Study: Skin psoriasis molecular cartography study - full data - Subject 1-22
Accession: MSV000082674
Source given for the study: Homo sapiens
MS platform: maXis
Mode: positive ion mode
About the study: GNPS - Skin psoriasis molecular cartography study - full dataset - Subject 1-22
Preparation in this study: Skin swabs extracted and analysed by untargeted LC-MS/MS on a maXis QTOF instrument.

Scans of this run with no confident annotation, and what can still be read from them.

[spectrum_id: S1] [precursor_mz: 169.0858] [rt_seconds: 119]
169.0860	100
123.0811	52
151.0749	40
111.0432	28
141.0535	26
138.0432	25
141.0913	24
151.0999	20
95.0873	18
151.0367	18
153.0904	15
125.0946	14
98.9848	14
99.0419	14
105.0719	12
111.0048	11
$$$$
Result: C9H13O3+; most likely C9H12O3 as [M+H]+. No structure assigned.

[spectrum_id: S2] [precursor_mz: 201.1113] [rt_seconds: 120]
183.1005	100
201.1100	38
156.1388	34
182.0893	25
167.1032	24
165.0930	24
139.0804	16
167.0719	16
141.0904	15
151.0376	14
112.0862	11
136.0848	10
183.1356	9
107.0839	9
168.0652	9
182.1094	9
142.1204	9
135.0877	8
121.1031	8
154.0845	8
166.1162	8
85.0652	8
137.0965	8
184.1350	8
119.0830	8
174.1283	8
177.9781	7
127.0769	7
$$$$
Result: Ion formula probably C10H17O4+.

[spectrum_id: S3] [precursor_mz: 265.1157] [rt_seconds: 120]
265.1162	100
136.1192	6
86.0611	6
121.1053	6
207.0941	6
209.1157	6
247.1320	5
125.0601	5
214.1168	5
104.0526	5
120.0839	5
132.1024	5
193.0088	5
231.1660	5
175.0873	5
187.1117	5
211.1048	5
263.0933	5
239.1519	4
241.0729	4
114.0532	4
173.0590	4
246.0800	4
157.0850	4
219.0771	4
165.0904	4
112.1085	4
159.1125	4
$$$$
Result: Ion formula probably C13H17N2O4+. This spectrum alone may not be enough to confirm it.

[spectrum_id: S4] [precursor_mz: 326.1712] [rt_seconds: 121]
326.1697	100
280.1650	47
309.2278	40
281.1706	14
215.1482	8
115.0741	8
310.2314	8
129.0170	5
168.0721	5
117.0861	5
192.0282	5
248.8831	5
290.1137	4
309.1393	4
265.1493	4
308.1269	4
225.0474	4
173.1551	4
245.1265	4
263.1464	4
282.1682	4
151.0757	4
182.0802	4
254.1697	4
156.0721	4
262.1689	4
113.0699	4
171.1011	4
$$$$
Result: Ion formula probably C15H24N3O5+. This scan alone may not settle the call.

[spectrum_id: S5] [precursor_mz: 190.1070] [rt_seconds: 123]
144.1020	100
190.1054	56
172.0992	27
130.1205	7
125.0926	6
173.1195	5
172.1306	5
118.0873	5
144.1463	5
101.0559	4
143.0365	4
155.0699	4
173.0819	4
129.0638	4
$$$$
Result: Ion formula C8H16NO4+; adduct and structure open. Class: Carboxylic acids and derivatives. This scan alone may not settle the call.
Fragment ions: 144.1020 = C7H14NO2+ (CH2O2 lost); 155.0699 = C8H11O3+ (H2O + NH3 lost); 190.1054 = C8H16NO4+ precursor

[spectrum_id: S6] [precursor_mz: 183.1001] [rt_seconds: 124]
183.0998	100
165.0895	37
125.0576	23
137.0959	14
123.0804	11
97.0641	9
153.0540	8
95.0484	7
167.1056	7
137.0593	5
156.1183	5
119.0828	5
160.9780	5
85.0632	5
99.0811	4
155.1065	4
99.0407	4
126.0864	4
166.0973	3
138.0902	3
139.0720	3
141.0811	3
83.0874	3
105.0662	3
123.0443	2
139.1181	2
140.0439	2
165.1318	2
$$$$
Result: Ion formula probably C10H15O3+.
Fragment ions: 85.0632 = C5H9O+ (C5H6O2 lost); 95.0484 = C6H7O+ (C4H8O2 lost); 97.0641 = C6H9O+ (C4H6O2 lost); 99.0811 = C6H11O+ (C4H4O2 lost); 123.0443 = C7H7O2+ (C3H8O lost); 123.0804 = C8H11O+ (C2H4O2 lost); 137.0593 = C8H9O2+ (C2H6O lost); 137.0959 = C9H13O+ (CH2O2 lost); 153.0540 = C8H9O3+ (C2H6 lost); 155.1065 = C9H15O2+ (CO lost); 165.0895 = C10H13O2+ (H2O lost); 183.0998 = C10H15O3+ precursor

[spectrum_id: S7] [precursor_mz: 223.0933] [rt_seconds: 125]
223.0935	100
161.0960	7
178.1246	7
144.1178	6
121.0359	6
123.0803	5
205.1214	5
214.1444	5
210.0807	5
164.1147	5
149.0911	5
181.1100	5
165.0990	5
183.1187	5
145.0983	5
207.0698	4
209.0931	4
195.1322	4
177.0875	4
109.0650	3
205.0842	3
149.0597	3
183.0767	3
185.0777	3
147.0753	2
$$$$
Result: Ion formula probably C10H16NaO4+. This scan alone may not settle the call.

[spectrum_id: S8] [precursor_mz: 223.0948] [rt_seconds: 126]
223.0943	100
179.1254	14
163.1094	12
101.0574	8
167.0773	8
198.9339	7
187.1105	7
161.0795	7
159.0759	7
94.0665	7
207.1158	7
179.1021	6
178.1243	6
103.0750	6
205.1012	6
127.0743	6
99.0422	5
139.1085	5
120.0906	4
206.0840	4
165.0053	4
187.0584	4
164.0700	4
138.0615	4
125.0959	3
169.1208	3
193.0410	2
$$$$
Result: Ion formula probably C10H16NaO4+. This scan alone may not settle the call.
